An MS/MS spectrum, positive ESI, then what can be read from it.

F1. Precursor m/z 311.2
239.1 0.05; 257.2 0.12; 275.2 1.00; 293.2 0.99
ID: Best ion formula, uncertain: C14H31O7+. This spectrum alone may not be enough to confirm it. Elutes at 814 s.

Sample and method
Sample origin: Celastrus orbiculatus
MS platform: Thermo LTQ
Data set: 20200424 Celastrace orbiculatus CBNU
Tags: Dihydroagarofuran
